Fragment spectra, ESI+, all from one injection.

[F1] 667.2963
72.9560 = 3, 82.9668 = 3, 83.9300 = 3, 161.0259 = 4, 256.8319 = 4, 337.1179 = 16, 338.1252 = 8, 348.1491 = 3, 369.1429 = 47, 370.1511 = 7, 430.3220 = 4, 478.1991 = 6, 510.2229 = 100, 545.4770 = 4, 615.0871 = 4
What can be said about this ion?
Likely formula C34H42N4O10 ([M+H]+, ion C34H43N4O10+). A better scan would help confirm this. Confidence 0.85. RT 4.5 min.
Chance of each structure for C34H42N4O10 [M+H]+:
  COC(=O)C1C(=O)C2=C(C)C(CC3NC(=O)C(C)=C3CCO)=NC2C1c1[nH]c(CC2NC(=O)C(C(O)CO)=C2C)c(C)c1CCC(=O)O 13%
  none of these 87%
Peak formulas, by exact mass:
  510.2229: C27H32N3O7+
  370.1511: C17H24NO8+
  369.1429: C17H23NO8+•
  338.1252: C16H20NO7+
  337.1179: C19H17N2O4+

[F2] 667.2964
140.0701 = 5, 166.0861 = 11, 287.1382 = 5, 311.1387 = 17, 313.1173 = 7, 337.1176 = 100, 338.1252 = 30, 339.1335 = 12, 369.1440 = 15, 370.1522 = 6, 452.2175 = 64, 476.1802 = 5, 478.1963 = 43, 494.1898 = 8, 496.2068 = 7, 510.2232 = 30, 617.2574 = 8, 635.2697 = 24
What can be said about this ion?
Likely formula C34H42N4O10 ([M+H]+, ion C34H43N4O10+). Confidence 0.86. RT 4.6 min.
Chance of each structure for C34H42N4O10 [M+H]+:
  COC(=O)C1C(=O)C2=C(C)C(CC3NC(=O)C(C)=C3CCO)=NC2C1c1[nH]c(CC2NC(=O)C(C(O)CO)=C2C)c(C)c1CCC(=O)O 14%
  none of these 86%
Peak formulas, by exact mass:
  635.2697: C33H39N4O9+ loss of CH4O
  510.2232: C27H32N3O7+
  496.2068: C26H30N3O7+
  478.1963: C26H28N3O6+
  476.1802: C26H26N3O6+
  452.2175: C25H30N3O5+
  369.1440: C20H21N2O5+
  339.1335: C19H19N2O4+
  338.1252: C16H20NO7+
  337.1176: C19H17N2O4+
  313.1173: C17H17N2O4+
  311.1387: C18H19N2O3+
  287.1382: C16H19N2O3+
  166.0861: C9H12NO2+
  140.0701: C7H10NO2+

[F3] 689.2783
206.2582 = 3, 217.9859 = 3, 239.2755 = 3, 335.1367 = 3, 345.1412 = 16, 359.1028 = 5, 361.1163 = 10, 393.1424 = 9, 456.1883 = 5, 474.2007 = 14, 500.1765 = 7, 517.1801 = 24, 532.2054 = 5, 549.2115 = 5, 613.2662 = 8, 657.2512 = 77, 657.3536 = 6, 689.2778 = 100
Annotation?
Ion formula probably C34H42N4NaO10+. Confidence 0.66. RT 4.6 min.
Peak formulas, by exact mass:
  689.2778: C34H42N4NaO10+ precursor
  657.2512: C33H38N4NaO9+ loss of CH4O
  532.2054: C27H31N3NaO7+

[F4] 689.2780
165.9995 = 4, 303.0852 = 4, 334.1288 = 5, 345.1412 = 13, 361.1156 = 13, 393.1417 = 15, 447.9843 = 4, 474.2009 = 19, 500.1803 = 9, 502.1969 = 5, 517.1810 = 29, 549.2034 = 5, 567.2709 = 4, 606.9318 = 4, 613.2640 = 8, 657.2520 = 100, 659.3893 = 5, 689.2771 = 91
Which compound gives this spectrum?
Ion formula probably C34H42N4NaO10+. Confidence 0.66. RT 4.6 min.
Peak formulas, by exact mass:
  689.2771: C34H42N4NaO10+ precursor
  657.2520: C33H38N4NaO9+ loss of CH4O
  549.2034: C33H29N2O6+
  334.1288: C17H20NO6+

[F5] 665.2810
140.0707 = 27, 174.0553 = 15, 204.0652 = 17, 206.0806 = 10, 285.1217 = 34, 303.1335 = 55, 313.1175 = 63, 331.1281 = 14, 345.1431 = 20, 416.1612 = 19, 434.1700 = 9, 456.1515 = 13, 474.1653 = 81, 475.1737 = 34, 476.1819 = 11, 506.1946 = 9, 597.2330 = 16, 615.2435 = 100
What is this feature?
Ion formula probably C34H41N4O10+. Confidence 0.56. RT 4.7 min.
Peak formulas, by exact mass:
  615.2435: C33H35N4O8+ loss of CH6O2
  597.2330: C33H33N4O7+ loss of CH8O3
  476.1819: C26H26N3O6+
  474.1653: C26H24N3O6+
  434.1700: C24H24N3O5+
  416.1612: C24H22N3O4+
  345.1431: C18H21N2O5+
  331.1281: C17H19N2O5+
  313.1175: C17H17N2O4+
  303.1335: C16H19N2O4+
  285.1217: C13H19NO6+•
  206.0806: C11H12NO3+
  204.0652: C11H10NO3+
  174.0553: C10H8NO2+
  140.0707: C7H10NO2+

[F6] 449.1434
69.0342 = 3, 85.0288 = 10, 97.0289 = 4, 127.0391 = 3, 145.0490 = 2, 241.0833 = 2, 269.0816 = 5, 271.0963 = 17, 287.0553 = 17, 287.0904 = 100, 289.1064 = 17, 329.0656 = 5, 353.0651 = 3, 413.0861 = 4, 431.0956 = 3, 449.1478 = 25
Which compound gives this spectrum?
Ion formula probably C22H25O10+. Confidence 0.76. RT 4.8 min.
Chance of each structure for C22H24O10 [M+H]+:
  COc1cc(OC2OC(CO)C(O)C(O)C2O)c2c(O)c3c(cc2c1)CC(C)=COC3=O 6%
  Quinquangulin-6-glucoside, COc1cc(OC2OC(CO)C(O)C(O)C2O)c2c(O)c3c(=O)cc(C)oc3cc2c1C 5%
  none of these 89%
Peak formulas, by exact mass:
  449.1478: C22H25O10+ precursor
  329.0656: C17H13O7+
  289.1064: C16H17O5+
  287.0904: C16H15O5+
  287.0553: C15H11O6+
  271.0963: C16H15O4+
  269.0816: C16H13O4+
  97.0289: C5H5O2+
  85.0288: C4H5O2+

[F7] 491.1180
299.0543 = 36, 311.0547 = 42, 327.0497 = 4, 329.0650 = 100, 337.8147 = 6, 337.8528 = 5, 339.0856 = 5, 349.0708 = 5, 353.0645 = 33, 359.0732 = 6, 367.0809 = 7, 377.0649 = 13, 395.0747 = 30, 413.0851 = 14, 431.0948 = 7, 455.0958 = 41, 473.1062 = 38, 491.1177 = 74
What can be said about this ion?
Tentatively CC(=O)OCC1OC(c2c(O)cc(O)c3c(=O)cc(-c4ccc(O)c(O)c4)oc23)C(O)C(O)C1O or a related isomer (C23H22O12, [M+H]+). Likely class: Flavonoids. Confidence 0.52. RT 4.8 min.
Peak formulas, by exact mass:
  491.1177: C23H23O12+ precursor
  473.1062: C23H21O11+ loss of H2O
  455.0958: C23H19O10+ loss of 2 H2O
  413.0851: C21H17O9+ loss of C2H6O3
  395.0747: C21H15O8+ loss of C2H8O4
  377.0649: C21H13O7+
  367.0809: C20H15O7+
  353.0645: C19H13O7+
  349.0708: C20H13O6+
  339.0856: C19H15O6+
  329.0650: C17H13O7+
  327.0497: C17H11O7+
  311.0547: C17H11O6+
  299.0543: C16H11O6+

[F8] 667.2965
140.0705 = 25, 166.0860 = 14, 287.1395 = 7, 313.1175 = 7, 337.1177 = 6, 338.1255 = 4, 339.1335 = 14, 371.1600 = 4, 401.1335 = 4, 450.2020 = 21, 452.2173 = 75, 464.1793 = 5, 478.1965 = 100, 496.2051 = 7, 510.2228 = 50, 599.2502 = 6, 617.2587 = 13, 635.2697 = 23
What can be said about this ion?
Tentatively COC(=O)C1C(=O)C2=C(C)C(CC3NC(=O)C(C)=C3CCO)=NC2C1c1[nH]c(CC2NC(=O)C(C(O)CO)=C2C)c(C)c1CCC(=O)O or a related isomer (C34H42N4O10, [M+H]+). Confidence 0.50. RT 4.8 min.
Chance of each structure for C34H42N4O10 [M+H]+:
  COC(=O)C1C(=O)C2=C(C)C(CC3NC(=O)C(C)=C3CCO)=NC2C1c1[nH]c(CC2NC(=O)C(C(O)CO)=C2C)c(C)c1CCC(=O)O 27%
  none of these 73%
Peak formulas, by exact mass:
  635.2697: C33H39N4O9+ loss of CH4O
  617.2587: C33H37N4O8+ loss of CH6O2
  599.2502: C33H35N4O7+ loss of CH8O3
  510.2228: C27H32N3O7+
  478.1965: C26H28N3O6+
  452.2173: C25H30N3O5+
  450.2020: C25H28N3O5+
  401.1335: C20H21N2O7+
  339.1335: C19H19N2O4+
  337.1177: C19H17N2O4+
  313.1175: C17H17N2O4+
  287.1395: C16H19N2O3+
  166.0860: C9H12NO2+
  140.0705: C7H10NO2+

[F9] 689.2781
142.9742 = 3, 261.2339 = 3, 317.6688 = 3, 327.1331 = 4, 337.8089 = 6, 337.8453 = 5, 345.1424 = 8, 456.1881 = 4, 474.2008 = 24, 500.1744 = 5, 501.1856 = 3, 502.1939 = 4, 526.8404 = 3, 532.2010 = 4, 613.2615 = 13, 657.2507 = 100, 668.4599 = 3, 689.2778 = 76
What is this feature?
Ion formula probably C34H42N4NaO10+. Confidence 0.66. RT 4.9 min.
Peak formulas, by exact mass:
  689.2778: C34H42N4NaO10+ precursor
  657.2507: C33H38N4NaO9+ loss of CH4O

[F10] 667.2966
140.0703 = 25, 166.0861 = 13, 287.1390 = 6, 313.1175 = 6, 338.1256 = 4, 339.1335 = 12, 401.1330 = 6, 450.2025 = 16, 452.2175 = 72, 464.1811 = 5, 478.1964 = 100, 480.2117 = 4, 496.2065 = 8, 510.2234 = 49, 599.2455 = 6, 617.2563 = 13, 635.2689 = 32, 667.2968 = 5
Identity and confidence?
Tentatively COC(=O)C1C(=O)C2=C(C)C(CC3NC(=O)C(C)=C3CCO)=NC2C1c1[nH]c(CC2NC(=O)C(C(O)CO)=C2C)c(C)c1CCC(=O)O or a related isomer (C34H42N4O10, [M+H]+). Confidence 0.50. RT 4.9 min.
Chance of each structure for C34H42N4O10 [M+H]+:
  COC(=O)C1C(=O)C2=C(C)C(CC3NC(=O)C(C)=C3CCO)=NC2C1c1[nH]c(CC2NC(=O)C(C(O)CO)=C2C)c(C)c1CCC(=O)O 27%
  none of these 73%
Peak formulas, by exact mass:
  667.2968: C34H43N4O10+ precursor
  635.2689: C33H39N4O9+ loss of CH4O
  510.2234: C27H32N3O7+
  496.2065: C26H30N3O7+
  480.2117: C26H30N3O6+
  478.1964: C26H28N3O6+
  464.1811: C25H26N3O6+
  452.2175: C25H30N3O5+
  450.2025: C25H28N3O5+
  401.1330: C20H21N2O7+
  339.1335: C19H19N2O4+
  313.1175: C17H17N2O4+
  287.1390: C16H19N2O3+
  166.0861: C9H12NO2+
  140.0703: C7H10NO2+

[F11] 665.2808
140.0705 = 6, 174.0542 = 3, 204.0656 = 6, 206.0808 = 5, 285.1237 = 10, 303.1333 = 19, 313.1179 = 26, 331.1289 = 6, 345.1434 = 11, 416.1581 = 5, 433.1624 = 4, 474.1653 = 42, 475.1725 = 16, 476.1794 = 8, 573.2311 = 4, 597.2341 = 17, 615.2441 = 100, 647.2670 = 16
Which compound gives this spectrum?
Ion formula probably C34H41N4O10+. Confidence 0.56. RT 4.9 min.
Peak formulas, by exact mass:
  615.2441: C33H35N4O8+ loss of CH6O2
  597.2341: C33H33N4O7+ loss of CH8O3
  475.1725: C23H27N2O9+
  474.1653: C26H24N3O6+
  433.1624: C21H25N2O8+
  345.1434: C18H21N2O5+
  331.1289: C17H19N2O5+
  313.1179: C17H17N2O4+
  303.1333: C16H19N2O4+
  285.1237: C16H17N2O3+
  206.0808: C11H12NO3+
  204.0656: C11H10NO3+
  140.0705: C7H10NO2+

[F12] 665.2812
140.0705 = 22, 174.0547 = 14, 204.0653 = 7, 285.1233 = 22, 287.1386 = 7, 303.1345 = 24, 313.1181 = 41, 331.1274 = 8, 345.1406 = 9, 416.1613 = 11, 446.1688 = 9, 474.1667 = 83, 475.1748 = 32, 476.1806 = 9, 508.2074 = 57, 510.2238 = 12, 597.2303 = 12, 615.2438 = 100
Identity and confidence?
Ion formula probably C34H41N4O10+. Confidence 0.56. RT 4.9 min.
Peak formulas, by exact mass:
  615.2438: C33H35N4O8+ loss of CH6O2
  597.2303: C30H35N3O10+•
  510.2238: C27H32N3O7+
  508.2074: C27H30N3O7+
  475.1748: C28H27O7+
  474.1667: C26H24N3O6+
  416.1613: C24H22N3O4+
  331.1274: C17H19N2O5+
  313.1181: C17H17N2O4+
  303.1345: C16H19N2O4+
  287.1386: C16H19N2O3+
  285.1233: C16H17N2O3+
  204.0653: C11H10NO3+
  174.0547: C10H8NO2+
  140.0705: C7H10NO2+

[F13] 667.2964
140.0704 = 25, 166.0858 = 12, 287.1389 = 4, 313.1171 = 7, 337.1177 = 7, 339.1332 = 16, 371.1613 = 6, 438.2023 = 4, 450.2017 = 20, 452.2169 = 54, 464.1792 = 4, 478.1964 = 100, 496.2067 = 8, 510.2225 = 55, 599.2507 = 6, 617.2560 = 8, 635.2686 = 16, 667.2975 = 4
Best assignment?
Tentatively COC(=O)C1C(=O)C2=C(C)C(CC3NC(=O)C(C)=C3CCO)=NC2C1c1[nH]c(CC2NC(=O)C(C(O)CO)=C2C)c(C)c1CCC(=O)O or a related isomer (C34H42N4O10, [M+H]+). Confidence 0.50. RT 4.9 min.
Chance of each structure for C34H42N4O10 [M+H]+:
  COC(=O)C1C(=O)C2=C(C)C(CC3NC(=O)C(C)=C3CCO)=NC2C1c1[nH]c(CC2NC(=O)C(C(O)CO)=C2C)c(C)c1CCC(=O)O 27%
  none of these 73%
Peak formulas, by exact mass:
  667.2975: C34H43N4O10+ precursor
  635.2686: C33H39N4O9+ loss of CH4O
  599.2507: C33H35N4O7+ loss of CH8O3
  510.2225: C27H32N3O7+
  496.2067: C26H30N3O7+
  478.1964: C26H28N3O6+
  452.2169: C25H30N3O5+
  450.2017: C25H28N3O5+
  371.1613: C20H23N2O5+
  339.1332: C19H19N2O4+
  337.1177: C19H17N2O4+
  313.1171: C17H17N2O4+
  287.1389: C16H19N2O3+
  166.0858: C9H12NO2+
  140.0704: C7H10NO2+

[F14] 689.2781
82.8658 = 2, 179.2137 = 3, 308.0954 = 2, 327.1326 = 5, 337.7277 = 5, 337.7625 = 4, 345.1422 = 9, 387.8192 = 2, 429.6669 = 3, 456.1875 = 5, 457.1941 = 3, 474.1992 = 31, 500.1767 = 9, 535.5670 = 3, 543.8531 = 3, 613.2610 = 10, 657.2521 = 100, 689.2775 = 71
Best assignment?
Ion formula probably C34H42N4NaO10+. Confidence 0.66. RT 4.9 min.
Peak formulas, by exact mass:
  689.2775: C34H42N4NaO10+ precursor
  657.2521: C33H38N4NaO9+ loss of CH4O
  474.1992: C25H29N3NaO5+

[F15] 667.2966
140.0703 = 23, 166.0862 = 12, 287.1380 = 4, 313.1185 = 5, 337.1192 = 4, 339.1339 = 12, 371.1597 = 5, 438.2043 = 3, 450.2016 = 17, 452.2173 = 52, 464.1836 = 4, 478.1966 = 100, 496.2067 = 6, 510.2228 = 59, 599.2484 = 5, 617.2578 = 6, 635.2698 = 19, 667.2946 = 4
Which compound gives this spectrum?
Tentatively COC(=O)C1C(=O)C2=C(C)C(CC3NC(=O)C(C)=C3CCO)=NC2C1c1[nH]c(CC2NC(=O)C(C(O)CO)=C2C)c(C)c1CCC(=O)O or a related isomer (C34H42N4O10, [M+H]+). Likely class: Tetrapyrroles and derivatives. Confidence 0.50. RT 4.9 min.
Chance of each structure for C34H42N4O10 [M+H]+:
  COC(=O)C1C(=O)C2=C(C)C(CC3NC(=O)C(C)=C3CCO)=NC2C1c1[nH]c(CC2NC(=O)C(C(O)CO)=C2C)c(C)c1CCC(=O)O 27%
  none of these 73%
Peak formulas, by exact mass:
  667.2946: C34H43N4O10+ precursor
  635.2698: C33H39N4O9+ loss of CH4O
  510.2228: C27H32N3O7+
  496.2067: C26H30N3O7+
  478.1966: C26H28N3O6+
  452.2173: C25H30N3O5+
  450.2016: C25H28N3O5+
  371.1597: C20H23N2O5+
  339.1339: C19H19N2O4+
  313.1185: C17H17N2O4+
  166.0862: C9H12NO2+
  140.0703: C7H10NO2+

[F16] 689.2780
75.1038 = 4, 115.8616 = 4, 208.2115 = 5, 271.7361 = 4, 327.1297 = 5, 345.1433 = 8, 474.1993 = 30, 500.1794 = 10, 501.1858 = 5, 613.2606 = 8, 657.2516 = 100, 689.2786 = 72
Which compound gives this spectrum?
Ion formula probably C34H42N4NaO10+. Confidence 0.66. RT 4.9 min.
Peak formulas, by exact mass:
  689.2786: C34H42N4NaO10+ precursor
  657.2516: C33H38N4NaO9+ loss of CH4O
  500.1794: C26H27N3NaO6+
  474.1993: C25H29N3NaO5+

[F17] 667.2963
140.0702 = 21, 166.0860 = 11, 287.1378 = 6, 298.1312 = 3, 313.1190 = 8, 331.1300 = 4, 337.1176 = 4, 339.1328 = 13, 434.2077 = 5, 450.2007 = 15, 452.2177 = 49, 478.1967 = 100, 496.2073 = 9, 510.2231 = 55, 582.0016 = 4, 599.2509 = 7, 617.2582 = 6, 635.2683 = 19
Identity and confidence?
Tentatively COC(=O)C1C(=O)C2=C(C)C(CC3NC(=O)C(C)=C3CCO)=NC2C1c1[nH]c(CC2NC(=O)C(C(O)CO)=C2C)c(C)c1CCC(=O)O or a related isomer (C34H42N4O10, [M+H]+). Likely class: Tetrapyrroles and derivatives. Confidence 0.50. RT 4.9 min.
Chance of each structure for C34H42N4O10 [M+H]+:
  COC(=O)C1C(=O)C2=C(C)C(CC3NC(=O)C(C)=C3CCO)=NC2C1c1[nH]c(CC2NC(=O)C(C(O)CO)=C2C)c(C)c1CCC(=O)O 27%
  none of these 73%
Peak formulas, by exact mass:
  617.2582: C33H37N4O8+ loss of CH6O2
  599.2509: C33H35N4O7+ loss of CH8O3
  510.2231: C27H32N3O7+
  496.2073: C26H30N3O7+
  478.1967: C26H28N3O6+
  452.2177: C25H30N3O5+
  434.2077: C25H28N3O4+
  339.1328: C19H19N2O4+
  337.1176: C19H17N2O4+
  331.1300: C17H19N2O5+
  313.1190: C17H17N2O4+
  287.1378: C16H19N2O3+
  166.0860: C9H12NO2+
  140.0702: C7H10NO2+

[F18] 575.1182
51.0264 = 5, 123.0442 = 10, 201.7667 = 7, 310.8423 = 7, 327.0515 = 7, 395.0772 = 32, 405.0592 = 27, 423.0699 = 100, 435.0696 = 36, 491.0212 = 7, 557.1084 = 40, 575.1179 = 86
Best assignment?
[M+H]+ of C30H22O12; best candidate, uncertain: O=C1Oc2cc(O)c3c(c2C12c1c(O)cc(O)cc1OC2c1ccc(O)c(O)c1)OC(c1ccc(O)c(O)c1)C(O)C3. Confidence 0.52. RT 5.0 min.
Chance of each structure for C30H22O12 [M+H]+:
  O=C1Oc2cc(O)c3c(c2C12c1c(O)cc(O)cc1OC2c1ccc(O)c(O)c1)OC(c1ccc(O)c(O)c1)C(O)C3 52%
  O=C1Oc2c3c(cc(O)c2C12c1c(O)cc(O)cc1OC2c1ccc(O)c(O)c1)OC(c1ccc(O)c(O)c1)C(O)C3 3%
  none of these 45%
Peak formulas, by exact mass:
  575.1179: C30H23O12+ precursor
  557.1084: C30H21O11+ loss of H2O
  435.0696: C23H15O9+
  423.0699: C22H15O9+
  405.0592: C22H13O8+
  395.0772: C21H15O8+
  327.0515: C17H11O7+
  123.0442: C7H7O2+

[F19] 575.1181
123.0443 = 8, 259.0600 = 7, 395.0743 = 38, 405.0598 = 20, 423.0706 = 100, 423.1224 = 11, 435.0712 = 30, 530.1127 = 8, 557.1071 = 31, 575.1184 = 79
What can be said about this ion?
[M+H]+ of C30H22O12; best candidate, uncertain: O=C1Oc2cc(O)c3c(c2C12c1c(O)cc(O)cc1OC2c1ccc(O)c(O)c1)OC(c1ccc(O)c(O)c1)C(O)C3. Confidence 0.52. RT 5.0 min.
Chance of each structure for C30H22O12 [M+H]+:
  O=C1Oc2cc(O)c3c(c2C12c1c(O)cc(O)cc1OC2c1ccc(O)c(O)c1)OC(c1ccc(O)c(O)c1)C(O)C3 52%
  O=C1Oc2c3c(cc(O)c2C12c1c(O)cc(O)cc1OC2c1ccc(O)c(O)c1)OC(c1ccc(O)c(O)c1)C(O)C3 3%
  none of these 45%
Peak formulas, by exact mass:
  575.1184: C30H23O12+ precursor
  557.1071: C30H21O11+ loss of H2O
  435.0712: C23H15O9+
  423.1224: C27H19O5+
  423.0706: C22H15O9+
  405.0598: C22H13O8+
  259.0600: C14H11O5+
  123.0443: C7H7O2+

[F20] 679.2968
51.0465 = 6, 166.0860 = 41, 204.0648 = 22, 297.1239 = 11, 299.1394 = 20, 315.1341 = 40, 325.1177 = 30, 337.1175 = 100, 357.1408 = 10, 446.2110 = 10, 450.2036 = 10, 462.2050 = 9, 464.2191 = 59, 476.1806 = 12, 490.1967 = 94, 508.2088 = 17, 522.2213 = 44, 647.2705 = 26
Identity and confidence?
[M+H]+ of C35H42N4O10; best candidate, uncertain: Hv-NCC-1, COC(=O)C1C(=O)c2c([nH]c(Cc3[nH]c(C=O)c(C)c3CCO)c2C)C1c1[nH]c(CC2NC(=O)C(C(O)CO)=C2C)c(C)c1CCC(=O)O. Confidence 0.65. RT 5.0 min.
Chance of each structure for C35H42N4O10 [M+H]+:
  Hv-NCC-1, COC(=O)C1C(=O)c2c([nH]c(Cc3[nH]c(C=O)c(C)c3CCO)c2C)C1c1[nH]c(CC2NC(=O)C(C(O)CO)=C2C)c(C)c1CCC(=O)O 65%
  none of these 35%
Peak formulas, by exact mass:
  647.2705: C34H39N4O9+ loss of CH4O
  508.2088: C27H30N3O7+
  490.1967: C27H28N3O6+
  476.1806: C26H26N3O6+
  464.2191: C26H30N3O5+
  450.2036: C25H28N3O5+
  337.1175: C19H17N2O4+
  325.1177: C18H17N2O4+
  315.1341: C17H19N2O4+
  299.1394: C17H19N2O3+
  297.1239: C17H17N2O3+
  204.0648: C11H10NO3+
  166.0860: C9H12NO2+

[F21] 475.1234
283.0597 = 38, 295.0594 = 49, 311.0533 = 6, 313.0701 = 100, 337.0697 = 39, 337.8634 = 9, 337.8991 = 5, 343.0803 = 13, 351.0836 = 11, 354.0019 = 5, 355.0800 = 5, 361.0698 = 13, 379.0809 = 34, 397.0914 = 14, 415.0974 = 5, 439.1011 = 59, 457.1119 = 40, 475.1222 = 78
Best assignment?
Tentatively CC(=O)OCC1OC(c2c(O)cc(O)c3c(=O)cc(-c4ccc(O)cc4)oc23)C(O)C(O)C1O or a related isomer (C23H22O11, [M+H]+). Confidence 0.52. RT 5.1 min.
Chance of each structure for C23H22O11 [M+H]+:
  CC(=O)OCC1OC(c2c(O)cc(O)c3c(=O)cc(-c4ccc(O)cc4)oc23)C(O)C(O)C1O 14%
  none of these 86%
Peak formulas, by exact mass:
  475.1222: C23H23O11+ precursor
  457.1119: C23H21O10+ loss of H2O
  439.1011: C23H19O9+ loss of 2 H2O
  397.0914: C21H17O8+ loss of C2H6O3
  379.0809: C21H15O7+ loss of C2H8O4
  361.0698: C21H13O6+
  355.0800: C19H15O7+
  343.0803: C18H15O7+
  337.0697: C19H13O6+
  313.0701: C17H13O6+
  295.0594: C17H11O5+
  283.0597: C16H11O5+

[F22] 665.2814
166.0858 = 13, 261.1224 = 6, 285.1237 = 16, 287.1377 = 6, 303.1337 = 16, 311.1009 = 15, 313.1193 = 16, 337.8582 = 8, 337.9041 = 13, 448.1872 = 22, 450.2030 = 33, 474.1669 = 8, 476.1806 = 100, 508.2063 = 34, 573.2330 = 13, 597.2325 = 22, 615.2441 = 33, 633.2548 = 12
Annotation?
Ion formula probably C34H41N4O10+. A better scan would help confirm this. Confidence 0.67. RT 5.1 min.
Peak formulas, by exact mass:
  633.2548: C33H37N4O9+ loss of CH4O
  615.2441: C33H35N4O8+ loss of CH6O2
  573.2330: C31H33N4O7+ loss of C3H8O3
  508.2063: C27H30N3O7+
  476.1806: C26H26N3O6+
  474.1669: C26H24N3O6+
  450.2030: C25H28N3O5+
  448.1872: C25H26N3O5+
  313.1193: C17H17N2O4+
  311.1009: C14H17NO7+•
  303.1337: C16H19N2O4+
  285.1237: C16H17N2O3+
  261.1224: C14H17N2O3+
  166.0858: C9H12NO2+

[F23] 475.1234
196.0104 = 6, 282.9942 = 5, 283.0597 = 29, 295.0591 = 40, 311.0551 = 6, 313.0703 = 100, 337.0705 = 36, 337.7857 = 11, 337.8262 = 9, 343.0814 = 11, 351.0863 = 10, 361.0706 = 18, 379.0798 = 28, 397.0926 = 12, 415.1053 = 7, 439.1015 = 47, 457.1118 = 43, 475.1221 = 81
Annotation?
Tentatively CC(=O)OCC1OC(c2c(O)cc(O)c3c(=O)cc(-c4ccc(O)cc4)oc23)C(O)C(O)C1O or a related isomer (C23H22O11, [M+H]+). Confidence 0.51. RT 5.1 min.
Chance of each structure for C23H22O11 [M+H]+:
  CC(=O)OCC1OC(c2c(O)cc(O)c3c(=O)cc(-c4ccc(O)cc4)oc23)C(O)C(O)C1O 14%
  none of these 86%
Peak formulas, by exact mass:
  475.1221: C23H23O11+ precursor
  457.1118: C23H21O10+ loss of H2O
  439.1015: C23H19O9+ loss of 2 H2O
  397.0926: C21H17O8+ loss of C2H6O3
  379.0798: C21H15O7+ loss of C2H8O4
  361.0706: C21H13O6+
  351.0863: C20H15O6+
  343.0814: C18H15O7+
  337.0705: C19H13O6+
  313.0703: C17H13O6+
  311.0551: C17H11O6+
  295.0591: C17H11O5+
  283.0597: C16H11O5+

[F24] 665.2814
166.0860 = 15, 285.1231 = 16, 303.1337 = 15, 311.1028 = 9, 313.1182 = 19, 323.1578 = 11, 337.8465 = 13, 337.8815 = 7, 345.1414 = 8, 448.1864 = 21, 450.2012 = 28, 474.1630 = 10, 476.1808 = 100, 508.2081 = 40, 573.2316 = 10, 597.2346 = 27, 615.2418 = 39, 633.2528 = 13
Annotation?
Ion formula probably C31H46NaO14+. This ion alone may not settle the call. RT 5.1 min.

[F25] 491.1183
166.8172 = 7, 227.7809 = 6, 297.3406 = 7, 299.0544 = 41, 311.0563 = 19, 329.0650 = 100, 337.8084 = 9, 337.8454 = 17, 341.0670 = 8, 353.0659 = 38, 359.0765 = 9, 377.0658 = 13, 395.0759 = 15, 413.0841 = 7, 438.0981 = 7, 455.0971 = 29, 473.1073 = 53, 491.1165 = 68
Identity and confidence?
Tentatively CC(=O)OCC1OC(c2c(O)cc(O)c3c(=O)cc(-c4ccc(O)c(O)c4)oc23)C(O)C(O)C1O or a related isomer (C23H22O12, [M+H]+). Confidence 0.52. RT 5.1 min.
Peak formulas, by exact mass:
  491.1165: C23H23O12+ precursor
  473.1073: C23H21O11+ loss of H2O
  455.0971: C23H19O10+ loss of 2 H2O
  395.0759: C21H15O8+ loss of C2H8O4
  377.0658: C21H13O7+
  359.0765: C18H15O8+
  353.0659: C19H13O7+
  341.0670: C18H13O7+
  329.0650: C17H13O7+
  311.0563: C17H11O6+
  299.0544: C16H11O6+

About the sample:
Organism or sample type: Ochna multiflora
Acquired on: Orbitrap Fusion
Sample: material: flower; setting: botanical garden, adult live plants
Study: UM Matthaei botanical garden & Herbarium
